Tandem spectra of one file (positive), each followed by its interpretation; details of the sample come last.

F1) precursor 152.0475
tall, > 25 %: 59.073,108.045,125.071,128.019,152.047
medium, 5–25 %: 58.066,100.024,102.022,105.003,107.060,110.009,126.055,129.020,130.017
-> Tentative composition C6H11KNO+. This ion alone may not settle the call. Some main peaks are unassigned, so the spectrum may be mixed. RT = 3.9 min

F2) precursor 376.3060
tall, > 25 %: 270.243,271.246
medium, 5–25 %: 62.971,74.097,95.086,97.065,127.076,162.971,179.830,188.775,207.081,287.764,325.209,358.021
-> Tentative composition C20H42NO5+. Estimated probability 0.86. RT = 3.9 min.
Fragment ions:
- 74.097 = C4H12N+
- 95.086 = C7H11+
- 97.065 = C6H9O+
- 127.076 = C7H11O2+
- 270.243 = C16H32NO2+
Candidates, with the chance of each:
- 3-(10-hydroxydecanoyloxy)decanoic acid, CCCCCCCC(CC(=O)O)OC(=O)CCCCCCCCCO as [M+NH4]+, p=0.24
- CCCCCCCCCC(=O)NC(CO)C(OC(CO)C(C)O)C(C)C as [M+H]+, p=0.12
- not listed, p=0.64

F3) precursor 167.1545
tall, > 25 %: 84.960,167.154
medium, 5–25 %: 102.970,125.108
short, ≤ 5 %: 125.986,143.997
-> Tentative composition C10H19N2+. This ion alone may not settle the call. Some main peaks are unassigned, so the spectrum may be mixed. RT = 4.0 min

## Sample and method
Sample origin: Homo sapiens
Instrument: Q Exactive
Material: human milk
Keywords: Human milk, Breastmilk
